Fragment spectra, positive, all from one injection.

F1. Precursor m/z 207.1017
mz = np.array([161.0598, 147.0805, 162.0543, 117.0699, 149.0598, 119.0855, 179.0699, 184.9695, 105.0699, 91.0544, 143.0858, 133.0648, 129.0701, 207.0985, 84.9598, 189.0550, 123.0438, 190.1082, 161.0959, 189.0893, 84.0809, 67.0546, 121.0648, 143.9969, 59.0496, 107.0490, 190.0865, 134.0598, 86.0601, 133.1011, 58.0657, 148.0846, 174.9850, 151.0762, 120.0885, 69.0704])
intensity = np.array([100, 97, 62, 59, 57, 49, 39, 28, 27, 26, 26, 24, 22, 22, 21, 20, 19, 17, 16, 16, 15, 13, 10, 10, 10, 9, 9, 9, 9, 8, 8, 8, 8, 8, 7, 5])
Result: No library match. Formula: undetermined. Losses from the precursor: C2H4 to 179.0699, C2H6O to 161.0598, C2H4O2 to 147.0805, CH2O2 + H2O to 143.0858. By mass alone: 143.0858 C11H11+, 129.0701 C10H9+, 119.0855 C9H11+, 117.0699 C9H9+, 105.0699 C8H9+, 91.0544 C7H7+, 86.0601 C4H8NO+, 84.0809 C5H10N+, 69.0704 C5H9+, 67.0546 C5H7+, 59.0496 C3H7O+, 58.0657 C3H8N+. Commonly read as 91.0544 (benzyl or tropylium), 84.0809 (lysine or pipecolate immonium), though other structures fit. tR 1.4 min.

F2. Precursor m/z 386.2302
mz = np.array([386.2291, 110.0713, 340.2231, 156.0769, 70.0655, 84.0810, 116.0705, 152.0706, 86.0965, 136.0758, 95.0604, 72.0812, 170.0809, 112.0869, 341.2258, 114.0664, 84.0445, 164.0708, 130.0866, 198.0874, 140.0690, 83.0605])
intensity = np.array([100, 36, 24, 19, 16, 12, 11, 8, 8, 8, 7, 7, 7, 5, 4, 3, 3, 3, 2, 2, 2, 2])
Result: Ion formula probably C18H32N3O6+. Estimated probability 0.74. tR 1.5 min.
Assigned peaks: 70.0655 C4H8N+ | 72.0812 C4H10N+ | 83.0605 C4H7N2+ | 84.0445 C4H6NO+ | 84.0810 C5H10N+ | 86.0965 C5H12N+ | 95.0604 C5H7N2+ | 110.0713 C5H8N3+ | 112.0869 C5H10N3+ | 114.0664 C4H8N3O+ | 116.0705 C5H10NO2+ | 130.0866 C6H12NO2+ | 136.0758 C8H10NO+ | 152.0706 C8H10NO2+ | 156.0769 C6H10N3O2+ | 164.0708 C9H10NO2+ | 170.0809 C8H12NO3+ | 198.0874 C8H12N3O3+ (C10H20O3 lost) | 340.2231 C17H30N3O4+ (CH2O2 lost) | 386.2291 C18H32N3O6+ precursor

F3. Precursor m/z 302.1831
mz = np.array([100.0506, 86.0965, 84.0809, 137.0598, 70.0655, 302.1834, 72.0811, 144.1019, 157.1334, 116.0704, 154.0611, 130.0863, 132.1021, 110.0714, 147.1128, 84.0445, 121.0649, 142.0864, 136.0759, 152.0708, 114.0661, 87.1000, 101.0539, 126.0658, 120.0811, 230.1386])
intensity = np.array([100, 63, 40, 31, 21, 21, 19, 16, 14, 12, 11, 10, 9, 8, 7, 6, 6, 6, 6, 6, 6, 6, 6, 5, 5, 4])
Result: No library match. Tentative formulas, best first: C12H24N5O4+ (100% of fragment height). By mass alone: 147.1128 C6H15N2O2+, 116.0704 C5H10NO2+, 86.0965 C5H12N+, 84.0809 C5H10N+, 84.0445 C4H6NO+, 72.0811 C4H10N+, 70.0655 C4H8N+. Commonly read as 86.0965 (leucine or isoleucine immonium), 84.0809 (lysine or pipecolate immonium), 70.0655 (proline immonium), though other structures fit. tR 1.7 min.

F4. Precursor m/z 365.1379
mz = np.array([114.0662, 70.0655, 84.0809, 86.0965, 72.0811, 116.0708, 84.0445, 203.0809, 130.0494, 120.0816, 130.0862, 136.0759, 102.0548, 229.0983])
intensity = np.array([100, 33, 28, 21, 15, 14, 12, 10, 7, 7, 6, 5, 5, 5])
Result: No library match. Formula: undetermined. By mass alone: 130.0494 C5H8NO3+, 120.0816 C8H10N+, 116.0708 C5H10NO2+, 86.0965 C5H12N+, 84.0809 C5H10N+, 84.0445 C4H6NO+, 72.0811 C4H10N+, 70.0655 C4H8N+. Commonly read as 86.0965 (leucine or isoleucine immonium), 84.0809 (lysine or pipecolate immonium), 70.0655 (proline immonium), though other structures fit. tR 1.4 min.

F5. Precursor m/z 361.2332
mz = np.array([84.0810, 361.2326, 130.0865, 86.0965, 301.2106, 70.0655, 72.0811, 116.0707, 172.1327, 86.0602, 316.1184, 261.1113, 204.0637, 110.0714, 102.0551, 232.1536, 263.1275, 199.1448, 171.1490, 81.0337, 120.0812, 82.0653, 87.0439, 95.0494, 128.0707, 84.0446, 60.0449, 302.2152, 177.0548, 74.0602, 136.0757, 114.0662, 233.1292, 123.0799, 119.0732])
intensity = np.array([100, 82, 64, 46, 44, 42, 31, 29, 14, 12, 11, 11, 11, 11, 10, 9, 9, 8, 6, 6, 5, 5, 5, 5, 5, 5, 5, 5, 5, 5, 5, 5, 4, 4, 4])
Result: Ion C17H33N2O6+, likely [M+H]+ of C17H32N2O6; structure open. Estimated probability 0.75. tR 1.6 min.
Assigned peaks: 60.0449 C2H6NO+ | 70.0655 C4H8N+ | 72.0811 C4H10N+ | 74.0602 C3H8NO+ | 81.0337 C5H5O+ | 82.0653 C5H8N+ | 84.0446 C4H6NO+ | 84.0810 C5H10N+ | 86.0602 C4H8NO+ | 86.0965 C5H12N+ | 87.0439 C4H7O2+ | 95.0494 C6H7O+ | 102.0551 C4H8NO2+ | 116.0707 C5H10NO2+ | 120.0812 C8H10N+ | 123.0799 C8H11O+ | 128.0707 C6H10NO2+ | 130.0865 C6H12NO2+ | 136.0757 C8H10NO+ | 171.1490 C9H19N2O+ (C8H14O5 lost) | 172.1327 C9H18NO2+ (C8H15NO4 lost) | 177.0548 C10H9O3+ (C7H24N2O3 lost) | 199.1448 C10H19N2O2+ (C7H14O4 lost) | 232.1536 C11H22NO4+ (C6H11NO2 lost) | 301.2106 C15H29N2O4+ (C2H4O2 lost) | 361.2326 C17H33N2O6+ precursor

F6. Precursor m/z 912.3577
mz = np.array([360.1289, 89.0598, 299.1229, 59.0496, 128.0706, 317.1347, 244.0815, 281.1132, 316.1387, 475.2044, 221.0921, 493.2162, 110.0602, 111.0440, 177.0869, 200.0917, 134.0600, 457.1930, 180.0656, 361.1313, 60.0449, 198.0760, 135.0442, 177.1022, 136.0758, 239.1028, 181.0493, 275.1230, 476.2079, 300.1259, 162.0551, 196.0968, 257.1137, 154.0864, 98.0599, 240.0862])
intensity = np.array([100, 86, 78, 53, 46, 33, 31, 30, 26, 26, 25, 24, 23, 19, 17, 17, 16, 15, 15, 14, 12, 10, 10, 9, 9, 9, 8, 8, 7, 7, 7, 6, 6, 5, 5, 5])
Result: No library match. Formula: undetermined. By mass alone: 89.0598 C4H9O2+, 60.0449 C2H6NO+, 59.0496 C3H7O+. Commonly read as 89.0598 (polyethylene glycol unit), though other structures fit. tR 1.2 min.

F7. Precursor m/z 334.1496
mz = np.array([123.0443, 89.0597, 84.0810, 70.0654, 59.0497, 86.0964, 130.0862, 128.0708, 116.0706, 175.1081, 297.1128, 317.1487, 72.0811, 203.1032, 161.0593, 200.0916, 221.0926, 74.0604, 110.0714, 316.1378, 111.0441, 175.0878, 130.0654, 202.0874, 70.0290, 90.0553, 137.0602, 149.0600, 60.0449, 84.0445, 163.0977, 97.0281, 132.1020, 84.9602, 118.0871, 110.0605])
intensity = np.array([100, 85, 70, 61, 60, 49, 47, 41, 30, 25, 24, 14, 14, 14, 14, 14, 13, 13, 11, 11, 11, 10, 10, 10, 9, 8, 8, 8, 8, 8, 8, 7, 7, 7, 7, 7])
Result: Ion formula probably C14H24NO8+. This scan alone may not settle the call. Estimated probability 0.88. tR 1.1 min.
Assigned peaks: 59.0497 C3H7O+ | 89.0597 C4H9O2+ | 97.0281 C5H5O2+ | 111.0441 C6H7O2+ | 123.0443 C7H7O2+ | 137.0602 C8H9O2+ (C6H15NO6 lost) | 149.0600 C9H9O2+ (C5H15NO6 lost) | 161.0593 C10H9O2+ (C4H15NO6 lost) | 163.0977 C7H15O4+ (C7H9NO4 lost) | 200.0916 C9H14NO4+ (C5H10O4 lost) | 202.0874 C12H12NO2+ (C2H12O6 lost) | 316.1378 C14H22NO7+ (H2O lost) | 317.1487 C14H23NO7+•

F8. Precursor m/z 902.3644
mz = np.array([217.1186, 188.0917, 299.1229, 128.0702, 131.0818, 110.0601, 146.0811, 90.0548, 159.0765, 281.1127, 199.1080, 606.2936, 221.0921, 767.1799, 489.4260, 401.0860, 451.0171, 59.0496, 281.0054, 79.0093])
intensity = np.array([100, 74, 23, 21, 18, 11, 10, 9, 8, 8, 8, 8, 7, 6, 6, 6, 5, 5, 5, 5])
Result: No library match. Formula: undetermined. By mass alone: 146.0811 C6H12NO3+, 90.0548 C3H8NO2+, 59.0496 C3H7O+. tR 1.4 min.

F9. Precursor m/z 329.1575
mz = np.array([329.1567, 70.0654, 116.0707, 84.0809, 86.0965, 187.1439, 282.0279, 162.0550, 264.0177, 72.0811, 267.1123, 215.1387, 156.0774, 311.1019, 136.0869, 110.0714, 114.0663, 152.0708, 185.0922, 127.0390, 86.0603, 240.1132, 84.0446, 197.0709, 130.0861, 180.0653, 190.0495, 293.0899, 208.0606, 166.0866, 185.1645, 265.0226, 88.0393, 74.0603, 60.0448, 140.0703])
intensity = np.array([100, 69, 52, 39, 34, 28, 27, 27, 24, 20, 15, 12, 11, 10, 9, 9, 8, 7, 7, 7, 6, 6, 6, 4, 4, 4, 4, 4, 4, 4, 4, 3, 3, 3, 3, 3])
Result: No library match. Formula: undetermined. By mass alone: 116.0707 C5H10NO2+, 86.0965 C5H12N+, 86.0603 C4H8NO+, 84.0809 C5H10N+, 84.0446 C4H6NO+, 72.0811 C4H10N+, 70.0654 C4H8N+. Commonly read as 86.0965 (leucine or isoleucine immonium), 84.0809 (lysine or pipecolate immonium), 70.0654 (proline immonium), though other structures fit. tR 1.6 min.

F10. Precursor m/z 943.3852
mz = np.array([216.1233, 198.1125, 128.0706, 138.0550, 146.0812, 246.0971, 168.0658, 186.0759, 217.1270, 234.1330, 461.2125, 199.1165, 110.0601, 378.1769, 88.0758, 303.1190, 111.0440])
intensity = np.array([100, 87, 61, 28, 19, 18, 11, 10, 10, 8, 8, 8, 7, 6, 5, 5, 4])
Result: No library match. Formula: undetermined. By mass alone: 146.0812 C6H12NO3+, 88.0758 C4H10NO+. tR 1.6 min.

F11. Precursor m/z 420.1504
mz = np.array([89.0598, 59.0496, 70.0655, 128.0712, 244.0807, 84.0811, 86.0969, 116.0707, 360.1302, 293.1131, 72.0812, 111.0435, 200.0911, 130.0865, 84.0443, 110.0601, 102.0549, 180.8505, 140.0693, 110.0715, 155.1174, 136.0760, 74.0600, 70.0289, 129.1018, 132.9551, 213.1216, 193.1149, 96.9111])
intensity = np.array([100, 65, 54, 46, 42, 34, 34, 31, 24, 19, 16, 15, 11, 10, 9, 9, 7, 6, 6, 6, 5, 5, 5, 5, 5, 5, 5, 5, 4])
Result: Ion formula probably C17H26NO11+. Estimated probability 0.59. tR 1.4 min.
Assigned peaks: 59.0496 C3H7O+ | 70.0289 C3H4NO+ | 70.0655 C4H8N+ | 72.0812 C4H10N+ | 74.0600 C3H8NO+ | 84.0443 C4H6NO+ | 84.0811 C5H10N+ | 86.0969 C5H12N+ | 89.0598 C4H9O2+ | 102.0549 C4H8NO2+ | 110.0601 C6H8NO+ | 111.0435 C6H7O2+ | 116.0707 C5H10NO2+ | 128.0712 C6H10NO2+ | 130.0865 C6H12NO2+ | 136.0760 C8H10NO+ | 200.0911 C9H14NO4+ | 244.0807 C10H14NO6+ (C7H12O5 lost) | 360.1302 C15H22NO9+ (C2H4O2 lost)

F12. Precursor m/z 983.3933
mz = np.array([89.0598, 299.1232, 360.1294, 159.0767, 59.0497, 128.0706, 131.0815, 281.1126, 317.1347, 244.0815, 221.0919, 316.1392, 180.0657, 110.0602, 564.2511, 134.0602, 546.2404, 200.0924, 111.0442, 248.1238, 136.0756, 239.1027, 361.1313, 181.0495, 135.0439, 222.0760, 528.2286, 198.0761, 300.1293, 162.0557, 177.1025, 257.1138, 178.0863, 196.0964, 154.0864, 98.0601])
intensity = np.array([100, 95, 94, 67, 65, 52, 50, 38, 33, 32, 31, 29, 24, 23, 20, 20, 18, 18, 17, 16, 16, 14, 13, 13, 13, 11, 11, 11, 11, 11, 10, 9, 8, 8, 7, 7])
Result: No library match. Formula: undetermined. By mass alone: 89.0598 C4H9O2+, 59.0497 C3H7O+. Commonly read as 89.0598 (polyethylene glycol unit), though other structures fit. tR 1.4 min.

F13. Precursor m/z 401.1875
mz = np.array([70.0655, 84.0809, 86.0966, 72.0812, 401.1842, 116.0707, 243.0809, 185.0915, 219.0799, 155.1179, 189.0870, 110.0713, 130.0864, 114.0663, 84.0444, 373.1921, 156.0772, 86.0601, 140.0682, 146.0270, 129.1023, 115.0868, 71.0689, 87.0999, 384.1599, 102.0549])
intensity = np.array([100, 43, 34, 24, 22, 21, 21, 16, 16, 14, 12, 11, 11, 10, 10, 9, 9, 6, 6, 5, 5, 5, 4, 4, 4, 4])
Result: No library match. Tentative formulas, best first: C17H29N4O5S+ (97% of fragment height). By mass alone: 116.0707 C5H10NO2+, 86.0966 C5H12N+, 86.0601 C4H8NO+, 84.0809 C5H10N+, 84.0444 C4H6NO+, 72.0812 C4H10N+, 70.0655 C4H8N+. Commonly read as 86.0966 (leucine or isoleucine immonium), 84.0809 (lysine or pipecolate immonium), 70.0655 (proline immonium), though other structures fit. tR 1.5 min.

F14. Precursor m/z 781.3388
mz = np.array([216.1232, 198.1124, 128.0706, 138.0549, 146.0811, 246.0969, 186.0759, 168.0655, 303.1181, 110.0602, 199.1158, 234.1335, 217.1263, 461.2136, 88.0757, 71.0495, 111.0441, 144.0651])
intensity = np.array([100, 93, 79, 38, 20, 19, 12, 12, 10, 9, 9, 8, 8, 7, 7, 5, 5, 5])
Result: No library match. Formula: undetermined. By mass alone: 146.0811 C6H12NO3+, 88.0757 C4H10NO+. tR 1.6 min.

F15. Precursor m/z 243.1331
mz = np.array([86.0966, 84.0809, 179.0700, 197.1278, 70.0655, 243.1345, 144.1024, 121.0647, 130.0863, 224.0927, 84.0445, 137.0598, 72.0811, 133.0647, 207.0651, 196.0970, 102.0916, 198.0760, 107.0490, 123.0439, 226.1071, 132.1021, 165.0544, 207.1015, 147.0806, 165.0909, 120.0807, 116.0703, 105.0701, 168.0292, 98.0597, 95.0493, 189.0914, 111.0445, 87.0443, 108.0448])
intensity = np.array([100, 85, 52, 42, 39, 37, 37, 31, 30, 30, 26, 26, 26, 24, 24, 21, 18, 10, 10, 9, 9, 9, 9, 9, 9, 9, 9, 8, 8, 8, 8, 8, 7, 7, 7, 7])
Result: Ion formula probably C11H19N2O4+. Possibly formed in the source. Estimated probability 0.86. tR 1.4 min.
Assigned peaks: 70.0655 C4H8N+ (C7H11NO4 lost) | 72.0811 C4H10N+ (C7H9NO4 lost) | 84.0445 C4H6NO+ (C7H13NO3 lost) | 84.0809 C5H10N+ (C6H9NO4 lost) | 86.0966 C5H12N+ (C6H7NO4 lost) | 87.0443 C4H7O2+ (C7H12N2O2 lost) | 95.0493 C6H7O+ (C5H12N2O3 lost) | 98.0597 C5H8NO+ (C6H11NO3 lost) | 102.0916 C5H12NO+ (C6H7NO3 lost) | 105.0701 C8H9+ (C3H10N2O4 lost) | 107.0490 C7H7O+ (C4H12N2O3 lost) | 108.0448 C6H6NO+ (C5H13NO3 lost) | 111.0445 C6H7O2+ (C5H12N2O2 lost) | 116.0703 C5H10NO2+ (C6H9NO2 lost) | 120.0807 C8H10N+ (C3H9NO4 lost) | 121.0647 C8H9O+ (C3H10N2O3 lost) | 123.0439 C7H7O2+ (C4H12N2O2 lost) | 130.0863 C6H12NO2+ (C5H7NO2 lost) | 132.1021 C6H14NO2+ (C5H5NO2 lost) | 133.0647 C9H9O+ (C2H10N2O3 lost) | 137.0598 C8H9O2+ (C3H10N2O2 lost) | 144.1024 C7H14NO2+ (C4H5NO2 lost) | 147.0806 C10H11O+ (CH8N2O3 lost) | 165.0544 C9H9O3+ (C2H10N2O lost) | 165.0909 C10H13O2+ (CH6N2O2 lost) | 179.0700 C10H11O3+ (CH8N2O lost) | 196.0970 C10H14NO3+ (CH5NO lost) | 197.1278 C10H17N2O2+ (CH2O2 lost) | 198.0760 C9H12NO4+ (C2H7N lost) | 226.1071 C11H16NO4+ (NH3 lost) | 243.1345 C11H19N2O4+ precursor

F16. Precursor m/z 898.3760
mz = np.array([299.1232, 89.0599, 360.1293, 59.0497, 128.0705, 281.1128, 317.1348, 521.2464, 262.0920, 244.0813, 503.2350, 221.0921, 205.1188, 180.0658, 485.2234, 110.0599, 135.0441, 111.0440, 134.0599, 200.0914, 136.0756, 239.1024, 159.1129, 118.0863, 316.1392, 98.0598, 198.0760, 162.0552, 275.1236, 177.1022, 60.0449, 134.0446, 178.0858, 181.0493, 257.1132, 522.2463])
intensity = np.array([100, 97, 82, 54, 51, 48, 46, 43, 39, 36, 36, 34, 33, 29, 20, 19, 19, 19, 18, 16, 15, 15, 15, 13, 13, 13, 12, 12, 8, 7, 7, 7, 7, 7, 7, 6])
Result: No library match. Formula: undetermined. By mass alone: 118.0863 C5H12NO2+, 89.0599 C4H9O2+, 60.0449 C2H6NO+, 59.0497 C3H7O+. Commonly read as 89.0599 (polyethylene glycol unit), though other structures fit. tR 1.3 min.

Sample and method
Organism: Mus musculus
Acquired on: Q Exactive
Preparation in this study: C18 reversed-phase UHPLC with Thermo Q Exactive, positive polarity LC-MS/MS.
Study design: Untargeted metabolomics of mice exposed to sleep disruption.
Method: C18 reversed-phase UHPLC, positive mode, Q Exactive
Treatment: sleep disruption (group not specified)
Strain: C57BL/6N
Data set: ONR MouseStudy
Accession: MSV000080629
